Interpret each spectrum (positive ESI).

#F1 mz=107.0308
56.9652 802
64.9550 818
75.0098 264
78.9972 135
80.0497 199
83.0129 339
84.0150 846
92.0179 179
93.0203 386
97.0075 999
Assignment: No formula scored well. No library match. Retention 3.9 min.

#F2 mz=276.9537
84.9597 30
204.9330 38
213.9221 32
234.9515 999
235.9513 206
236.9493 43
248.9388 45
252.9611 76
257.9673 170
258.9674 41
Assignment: Likely inorganic or metal-containing ion. (p = 0.80). Retention 3.9 min.

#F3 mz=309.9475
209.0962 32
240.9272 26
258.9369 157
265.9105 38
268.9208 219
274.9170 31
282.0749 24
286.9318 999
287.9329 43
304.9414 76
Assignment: Likely inorganic or metal-containing ion. (p = 0.80). Retention 3.9 min.

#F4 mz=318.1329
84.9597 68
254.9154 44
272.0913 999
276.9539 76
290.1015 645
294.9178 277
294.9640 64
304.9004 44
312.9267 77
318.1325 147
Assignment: Mass differences fit C2H4 to 290.1015, C2H6O to 272.0913. Ion formula probably C17H20NO5+. (p = 0.51). Retention 3.9 min.

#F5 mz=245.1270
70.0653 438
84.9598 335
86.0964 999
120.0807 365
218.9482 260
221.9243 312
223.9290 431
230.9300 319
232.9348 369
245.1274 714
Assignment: By mass alone: 120.0807 C8H10N+, 86.0964 C5H12N+, 70.0653 C4H8N+. No formula scored well. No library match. Retention 3.9 min.

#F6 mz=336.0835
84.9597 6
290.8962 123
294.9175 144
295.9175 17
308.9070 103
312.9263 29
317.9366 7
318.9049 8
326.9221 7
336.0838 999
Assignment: The ion is C17H15NNaO5+. Another ion of the same compound would help confirm this. Retention 3.9 min.

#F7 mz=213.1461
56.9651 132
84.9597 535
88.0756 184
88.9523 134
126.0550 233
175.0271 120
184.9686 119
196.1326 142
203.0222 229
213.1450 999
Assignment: No formula scored well. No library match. Retention 3.9 min.

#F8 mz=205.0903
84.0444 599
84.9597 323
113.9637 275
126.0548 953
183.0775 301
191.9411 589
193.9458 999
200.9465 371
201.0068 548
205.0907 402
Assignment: Ion formula probably C8H14NO5+. The selected precursor is its M+1 isotope peak. Retention 3.9 min.

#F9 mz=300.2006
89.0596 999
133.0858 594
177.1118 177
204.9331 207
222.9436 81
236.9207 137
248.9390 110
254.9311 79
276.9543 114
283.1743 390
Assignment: Mass differences fit NH3 to 283.1743. Peaks explained: 133.0858 C6H13O3+, 89.0596 C4H9O2+. [M+NH4]+ of C12H26O7, probably Hexaethylene glycol, OCCOCCOCCOCCOCCOCCO. (p = 0.82). Retention 3.9 min.
Structure candidates for C12H26O7 [M+NH4]+, most likely first: 0.82 Hexaethylene glycol, OCCOCCOCCOCCOCCOCCO | 0.18 something else

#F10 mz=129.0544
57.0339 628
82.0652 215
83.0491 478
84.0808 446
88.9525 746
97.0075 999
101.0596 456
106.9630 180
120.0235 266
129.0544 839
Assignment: Mass differences fit CO to 101.0596, CH2O2 to 83.0491. By mass alone: 101.0596 C5H9O2+, 83.0491 C5H7O+, 57.0339 C3H5O+. No formula scored well. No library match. Retention 3.9 min.

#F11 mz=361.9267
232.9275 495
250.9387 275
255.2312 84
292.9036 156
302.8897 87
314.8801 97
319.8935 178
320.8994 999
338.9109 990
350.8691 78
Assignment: Likely inorganic or metal-containing ion. (p = 0.80). Retention 4.0 min.

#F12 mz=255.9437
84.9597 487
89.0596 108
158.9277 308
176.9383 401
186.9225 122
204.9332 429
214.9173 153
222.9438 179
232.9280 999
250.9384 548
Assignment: Likely inorganic or metal-containing ion. (p = 0.80). Retention 4.0 min.

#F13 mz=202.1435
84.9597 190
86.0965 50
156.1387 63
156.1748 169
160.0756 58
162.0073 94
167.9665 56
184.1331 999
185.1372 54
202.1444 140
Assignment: Mass differences fit H2O to 184.1331. Ion formula probably C10H20NO3+. (p = 0.88). Retention 4.0 min.

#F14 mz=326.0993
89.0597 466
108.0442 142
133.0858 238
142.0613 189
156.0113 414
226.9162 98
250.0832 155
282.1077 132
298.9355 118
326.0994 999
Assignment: By mass alone: 133.0858 C6H13O3+, 89.0597 C4H9O2+. No formula scored well. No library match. Retention 4.0 min.

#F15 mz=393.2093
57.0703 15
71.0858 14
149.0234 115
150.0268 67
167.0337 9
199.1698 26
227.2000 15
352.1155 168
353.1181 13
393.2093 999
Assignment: The ion is C16H34NaO9+. Another ion of the same compound would help confirm this. Retention 4.0 min.

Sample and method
Acquired on: Q Exactive
Study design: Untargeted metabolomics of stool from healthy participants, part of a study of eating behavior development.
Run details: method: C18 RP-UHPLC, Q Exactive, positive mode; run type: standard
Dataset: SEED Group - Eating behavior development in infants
